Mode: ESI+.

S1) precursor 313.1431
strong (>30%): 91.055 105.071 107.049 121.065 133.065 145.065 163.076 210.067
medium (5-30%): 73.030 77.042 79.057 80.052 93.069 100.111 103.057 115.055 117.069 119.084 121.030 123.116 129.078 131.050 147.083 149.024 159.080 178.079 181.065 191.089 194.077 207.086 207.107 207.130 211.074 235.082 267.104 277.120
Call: Tentatively c1cc(OCC2CO2)ccc1Cc1ccc(C2COCO2)cc1 or a related isomer (C19H20O4, [M+H]+). Eluted at 12.9 min.
Fragment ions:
  91.055 C7H7+
  93.069 C7H9+
  105.071 C8H9+
  107.049 C7H7O+
  115.055 C9H7+ loss of C10H14O4
  117.069 C9H9+ loss of C10H12O4
  119.084 C9H11+ loss of C10H10O4
  121.030 C7H5O2+ loss of C12H16O2
  121.065 C8H9O+ loss of C11H12O3
  123.116 C9H15+ loss of C10H6O4
  131.050 C9H7O+ loss of C10H14O3
  133.065 C9H9O+ loss of C10H12O3
  145.065 C10H9O+ loss of C9H12O3
  149.024 C8H5O3+ loss of C11H16O
  159.080 C11H11O+ loss of C8H10O3
  163.076 C10H11O2+ loss of C9H10O2
  181.065 C13H9O+ loss of C6H12O3
  267.104 C17H15O3+ loss of C2H6O
Candidates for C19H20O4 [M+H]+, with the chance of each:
  c1cc(OCC2CO2)ccc1Cc1ccc(OCC2CO2)cc1: 0.30
  c1ccc(OCC2CO2)c(Cc2ccccc2OCC2CO2)c1: 0.26
  c1cc(OCC2CO2)ccc1Cc1ccc(C2COCO2)cc1: 0.05
  c1ccc(OCC2CO2)c(Cc2ccc(OCC3CO3)cc2)c1: 0.03
  not listed: 0.36

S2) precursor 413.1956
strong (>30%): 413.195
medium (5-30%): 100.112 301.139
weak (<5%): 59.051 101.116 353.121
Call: Low-mass fragments fit 100.112 C6H14N+, 59.051 C3H7O+. No confident formula. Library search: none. Eluted at 12.9 min.

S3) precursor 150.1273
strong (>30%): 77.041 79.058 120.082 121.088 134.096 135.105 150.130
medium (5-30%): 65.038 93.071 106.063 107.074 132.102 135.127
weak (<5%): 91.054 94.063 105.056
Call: Candidate ion formulas, none certain: C10H16N+ 0.81. If right, neutral C10H15N, [M+H]+. Under C10H16N+: fragment formulas: 134.096 C9H12N+, 120.082 C8H10N+, 93.071 C7H9+, 65.038 C5H5+. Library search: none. Eluted at 13.2 min.

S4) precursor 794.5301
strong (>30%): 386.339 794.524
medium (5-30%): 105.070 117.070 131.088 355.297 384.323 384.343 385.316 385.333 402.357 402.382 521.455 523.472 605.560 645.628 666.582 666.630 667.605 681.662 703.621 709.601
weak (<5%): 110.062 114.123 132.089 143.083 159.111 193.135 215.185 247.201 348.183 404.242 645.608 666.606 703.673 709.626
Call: Low-mass fragments fit 117.070 C9H9+, 110.062 C6H8NO+, 105.070 C8H9+. No confident formula. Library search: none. Eluted at 13.2 min.

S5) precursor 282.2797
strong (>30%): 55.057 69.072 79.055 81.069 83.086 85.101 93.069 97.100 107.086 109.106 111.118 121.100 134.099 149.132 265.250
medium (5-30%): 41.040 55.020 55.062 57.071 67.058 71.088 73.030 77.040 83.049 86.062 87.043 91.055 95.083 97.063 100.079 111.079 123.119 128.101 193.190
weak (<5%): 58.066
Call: Candidate ion formulas, none certain: C18H36NO+ 0.76. If right, neutral C18H35NO, [M+H]+. Under C18H36NO+: assigned ions: 149.132 C11H17+, 123.119 C9H15+, 111.118 C8H15+, 107.086 C8H11+, 97.100 C7H13+, 97.063 C6H9O+, 93.069 C7H9+, 91.055 C7H7+, 85.101 C6H13+, 83.086 C6H11+, 83.049 C5H7O+, 81.069 C6H9+, 79.055 C6H7+, 77.040 C6H5+, 69.072 C5H9+, 58.066 C3H8N+, 57.071 C4H9+. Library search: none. Eluted at 13.3 min.

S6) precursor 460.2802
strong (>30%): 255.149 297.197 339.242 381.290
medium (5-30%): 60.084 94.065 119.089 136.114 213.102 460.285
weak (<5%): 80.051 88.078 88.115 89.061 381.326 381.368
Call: Low-mass fragments fit 136.114 C9H14N+. Candidate ion formulas, none certain: C25H38N3O5+ 0.14. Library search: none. Eluted at 13.3 min.

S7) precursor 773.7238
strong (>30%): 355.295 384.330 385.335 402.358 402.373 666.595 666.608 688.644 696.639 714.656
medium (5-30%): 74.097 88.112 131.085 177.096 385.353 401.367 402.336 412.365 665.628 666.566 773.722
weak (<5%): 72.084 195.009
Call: Low-mass fragments fit 88.112 C5H14N+, 74.097 C4H12N+. No confident formula. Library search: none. Eluted at 13.3 min.

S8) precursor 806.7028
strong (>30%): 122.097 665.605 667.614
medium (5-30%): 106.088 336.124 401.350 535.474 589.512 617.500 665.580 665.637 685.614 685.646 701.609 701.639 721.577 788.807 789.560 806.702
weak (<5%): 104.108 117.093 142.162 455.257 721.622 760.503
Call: Low-mass fragments fit 122.097 C8H12N+, 106.088 C4H12NO2+. No confident formula. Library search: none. Eluted at 13.3 min.

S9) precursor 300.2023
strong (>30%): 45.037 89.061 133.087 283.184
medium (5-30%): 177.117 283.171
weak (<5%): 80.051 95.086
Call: Likely Hexaethylene glycol, OCCOCCOCCOCCOCCOCCO or a close isomer (C12H26O7, [M+NH4]+). Eluted at 13.3 min.
Fragment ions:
  89.061 C4H9O2+
  95.086 C7H11+
  133.087 C6H13O3+ loss of C6H17NO4
Candidates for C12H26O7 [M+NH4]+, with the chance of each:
  Hexaethylene glycol, OCCOCCOCCOCCOCCOCCO: 0.44
  not listed: 0.56

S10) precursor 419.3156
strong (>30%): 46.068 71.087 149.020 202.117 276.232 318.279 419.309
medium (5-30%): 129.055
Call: Ion formula probably C26H43O4+. This scan alone may not settle the call. Eluted at 13.4 min.

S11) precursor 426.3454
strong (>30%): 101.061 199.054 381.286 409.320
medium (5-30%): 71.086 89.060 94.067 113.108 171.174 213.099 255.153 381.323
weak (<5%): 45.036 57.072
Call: Precursor loses NH3 to 409.320, CH3NO to 381.323, C2H7N to 381.286. Low-mass fragments fit 113.108 C6H13N2+, 101.061 C5H9O2+, 89.060 C4H9O2+, 71.086 C5H11+. No confident formula. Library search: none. Eluted at 13.4 min.

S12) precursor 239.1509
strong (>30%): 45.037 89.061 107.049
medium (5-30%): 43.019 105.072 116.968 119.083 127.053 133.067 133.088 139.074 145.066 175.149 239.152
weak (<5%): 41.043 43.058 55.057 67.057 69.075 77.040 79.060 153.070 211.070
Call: Low-mass fragments fit 89.061 C4H9O2+. No confident formula. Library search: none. Eluted at 13.4 min.

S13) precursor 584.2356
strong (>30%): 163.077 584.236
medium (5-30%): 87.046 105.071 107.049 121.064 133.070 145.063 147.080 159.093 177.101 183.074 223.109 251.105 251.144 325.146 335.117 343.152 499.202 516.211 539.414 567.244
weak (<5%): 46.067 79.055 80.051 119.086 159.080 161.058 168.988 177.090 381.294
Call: Low-mass fragments fit 105.071 C8H9+, 80.051 C5H6N+, 79.055 C6H7+. No confident formula. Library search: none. Eluted at 13.7 min.

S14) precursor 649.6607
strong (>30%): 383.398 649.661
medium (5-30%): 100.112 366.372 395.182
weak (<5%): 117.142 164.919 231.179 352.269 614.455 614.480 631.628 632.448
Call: Tentatively N-[6-(octadecanoylamino)hexyl]octadecanamide, CCCCCCCCCCCCCCCCCC(=O)NCCCCCCNC(=O)CCCCCCCCCCCCCCCCC or a related isomer (C42H84N2O2, [M+H]+). Eluted at 13.8 min.
Fragment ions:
  100.112 C6H14N+
  366.372 C24H48NO+
  383.398 C24H51N2O+
  649.661 C42H85N2O2+ precursor
Candidates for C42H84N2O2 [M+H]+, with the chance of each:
  N-[6-(octadecanoylamino)hexyl]octadecanamide, CCCCCCCCCCCCCCCCCC(=O)NCCCCCCNC(=O)CCCCCCCCCCCCCCCCC: 0.36
  not listed: 0.64

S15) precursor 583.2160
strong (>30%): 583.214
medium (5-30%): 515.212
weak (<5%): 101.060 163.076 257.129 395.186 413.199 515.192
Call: Candidate ion formulas, none certain: C24H40O14P+ 0.39. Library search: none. Eluted at 14.0 min.

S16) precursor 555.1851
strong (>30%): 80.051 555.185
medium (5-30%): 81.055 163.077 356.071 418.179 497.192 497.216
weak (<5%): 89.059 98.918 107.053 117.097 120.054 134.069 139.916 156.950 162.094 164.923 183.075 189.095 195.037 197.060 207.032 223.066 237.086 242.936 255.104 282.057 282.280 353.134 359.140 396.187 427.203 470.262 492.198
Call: Candidate ion formulas, none certain: C26H36KN4O3S2+ 0.52. If right, neutral C26H36N4O3S2, [M+K]+. Under C26H36KN4O3S2+: fragments: 356.071 C17H19KNO3S+, 197.060 C13H9O2+, 107.053 C4H11OS+, 80.051 C5H6N+. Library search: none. Eluted at 14.1 min.

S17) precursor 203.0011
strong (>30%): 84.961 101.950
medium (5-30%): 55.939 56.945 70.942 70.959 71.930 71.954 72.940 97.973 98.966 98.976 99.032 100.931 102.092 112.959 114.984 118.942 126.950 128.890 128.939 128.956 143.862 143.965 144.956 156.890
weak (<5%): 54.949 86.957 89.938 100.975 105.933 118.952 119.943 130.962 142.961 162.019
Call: Likely inorganic or metal-containing ion. Eluted at 14.3 min.

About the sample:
Source given for the study: unidentified soil organisms
MS platform: TripleTOF 5600
Study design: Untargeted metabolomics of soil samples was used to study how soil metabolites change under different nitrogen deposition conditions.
Material: soil
Method: positive mode, TripleTOF 5600
Study: Nitrogen deposition soil samples
